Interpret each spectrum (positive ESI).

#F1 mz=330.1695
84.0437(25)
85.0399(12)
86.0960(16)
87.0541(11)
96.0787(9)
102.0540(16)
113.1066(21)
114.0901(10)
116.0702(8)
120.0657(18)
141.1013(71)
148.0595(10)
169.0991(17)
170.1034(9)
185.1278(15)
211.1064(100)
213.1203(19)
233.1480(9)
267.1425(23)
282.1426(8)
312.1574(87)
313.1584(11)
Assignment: Tentative composition C19H24NO4+. A better scan would help confirm this. Much of the strong signal is not assigned to this ion. Eluted at 1.6 min.

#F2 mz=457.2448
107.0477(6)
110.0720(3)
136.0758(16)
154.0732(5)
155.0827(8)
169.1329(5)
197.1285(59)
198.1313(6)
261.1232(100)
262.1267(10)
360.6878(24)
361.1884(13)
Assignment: [M+H]+ of C24H32N4O5; a weak lead is Mabetailiamide, CC(C)C1NC(=O)C2CCCN2C(=O)C(Cc2ccc(O)cc2)NC(=O)C2CCCN2C1=O or something close to it. Class: Carboxylic acids and derivatives. Eluted at 1.6 min.
Chance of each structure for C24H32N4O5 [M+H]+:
Mabetailiamide, CC(C)C1NC(=O)C2CCCN2C(=O)C(Cc2ccc(O)cc2)NC(=O)C2CCCN2C1=O: 0.58
none of these: 0.42

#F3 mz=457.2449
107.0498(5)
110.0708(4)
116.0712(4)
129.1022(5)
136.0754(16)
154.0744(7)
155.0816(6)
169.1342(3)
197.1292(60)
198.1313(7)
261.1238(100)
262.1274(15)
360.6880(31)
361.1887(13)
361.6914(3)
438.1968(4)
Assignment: [M+H]+ of C24H32N4O5; a weak lead is Mabetailiamide, CC(C)C1NC(=O)C2CCCN2C(=O)C(Cc2ccc(O)cc2)NC(=O)C2CCCN2C1=O or something close to it. Class: Carboxylic acids and derivatives. Eluted at 1.7 min.
Chance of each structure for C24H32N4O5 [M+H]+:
Mabetailiamide, CC(C)C1NC(=O)C2CCCN2C(=O)C(Cc2ccc(O)cc2)NC(=O)C2CCCN2C1=O: 0.55
none of these: 0.45

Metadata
Source: Escherichia coli
Instrument: maXis 4G
Preparation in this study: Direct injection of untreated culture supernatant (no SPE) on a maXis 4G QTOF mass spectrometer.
Setting: American Gut bloom isolates
Material: culture supernatant
Method: direct injection, maXis 4G
Extract: untreated, no SPE
Study: AMG Bloom Attack untreated supernatant
